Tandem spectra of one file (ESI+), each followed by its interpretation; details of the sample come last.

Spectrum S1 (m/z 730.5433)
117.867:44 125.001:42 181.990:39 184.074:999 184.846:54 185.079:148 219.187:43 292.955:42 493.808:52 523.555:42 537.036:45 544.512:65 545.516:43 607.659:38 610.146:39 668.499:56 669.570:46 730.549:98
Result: Best ion formula, uncertain: C40H77NO8P+. A better scan would help confirm this. Estimated probability 0.66. Retention time: 13.0 min.
Fragment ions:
- 668.499 C38H71NO6P+

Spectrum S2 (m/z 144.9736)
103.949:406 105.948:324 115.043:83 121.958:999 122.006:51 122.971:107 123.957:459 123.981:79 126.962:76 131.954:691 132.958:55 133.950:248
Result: Likely inorganic or metal-containing ion. Estimated probability 0.80. Retention time: 15.4 min.

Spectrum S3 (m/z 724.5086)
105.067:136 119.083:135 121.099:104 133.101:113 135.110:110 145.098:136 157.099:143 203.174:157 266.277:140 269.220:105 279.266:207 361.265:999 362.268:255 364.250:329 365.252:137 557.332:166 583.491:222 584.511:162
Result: Losses from the precursor: C2H8NO4P to 583.491. By mass alone: 133.101 C10H13+. No confident formula. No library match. Retention time: 13.4 min.

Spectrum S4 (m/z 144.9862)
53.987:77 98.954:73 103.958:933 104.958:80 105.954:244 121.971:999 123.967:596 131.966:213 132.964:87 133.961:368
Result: Likely inorganic or metal-containing ion. Estimated probability 0.80. Retention time: 15.9 min.

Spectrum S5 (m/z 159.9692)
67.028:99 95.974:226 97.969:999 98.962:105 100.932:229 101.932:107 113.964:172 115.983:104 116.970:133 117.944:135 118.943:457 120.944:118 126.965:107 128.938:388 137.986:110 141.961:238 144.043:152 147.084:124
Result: Best ion formula, uncertain: C4H2NO4S+. Much of the strong signal is not assigned to this ion. Retention time: 16.3 min.

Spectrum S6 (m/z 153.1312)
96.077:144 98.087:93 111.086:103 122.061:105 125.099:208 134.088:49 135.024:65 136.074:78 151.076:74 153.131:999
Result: Losses from the precursor: C2H4 to 125.099. No confident formula. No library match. Retention time: 14.7 min.

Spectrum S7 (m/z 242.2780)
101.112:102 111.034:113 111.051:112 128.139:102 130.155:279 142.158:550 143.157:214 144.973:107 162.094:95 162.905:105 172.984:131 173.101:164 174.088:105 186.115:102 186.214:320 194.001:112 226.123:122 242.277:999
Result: Losses from the precursor: C4H8 to 186.214. No confident formula. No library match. Retention time: 16.2 min.

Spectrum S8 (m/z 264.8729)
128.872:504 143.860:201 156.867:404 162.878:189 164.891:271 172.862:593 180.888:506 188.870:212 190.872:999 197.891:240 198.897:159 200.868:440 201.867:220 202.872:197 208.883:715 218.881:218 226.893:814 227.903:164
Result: Likely inorganic or metal-containing ion. Estimated probability 0.80. Retention time: 16.3 min.

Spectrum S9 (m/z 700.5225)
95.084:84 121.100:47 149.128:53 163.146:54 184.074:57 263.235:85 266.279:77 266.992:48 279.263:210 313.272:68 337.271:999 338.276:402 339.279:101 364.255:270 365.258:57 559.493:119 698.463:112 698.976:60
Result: Composition C39H75NO7P+; not identified further. Retention time: 13.6 min.

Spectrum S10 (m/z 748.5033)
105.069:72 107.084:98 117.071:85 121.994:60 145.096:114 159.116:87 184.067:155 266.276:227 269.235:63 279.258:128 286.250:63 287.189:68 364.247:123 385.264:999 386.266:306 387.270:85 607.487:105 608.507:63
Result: Losses from the precursor: C2H8NO4P to 607.487. By mass alone: 159.116 C12H15+, 145.096 C6H13N2O2+. No confident formula. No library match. Retention time: 13.3 min.

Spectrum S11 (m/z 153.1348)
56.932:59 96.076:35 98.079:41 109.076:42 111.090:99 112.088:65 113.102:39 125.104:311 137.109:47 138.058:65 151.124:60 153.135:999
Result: Losses from the precursor: C2H4 to 125.104. No confident formula. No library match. Retention time: 15.8 min.

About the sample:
Sample origin: Homo sapiens
Instrument: maXis
Method: aqueous extract, maXis
Material: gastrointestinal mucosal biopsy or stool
Dataset: Human dataset
Repository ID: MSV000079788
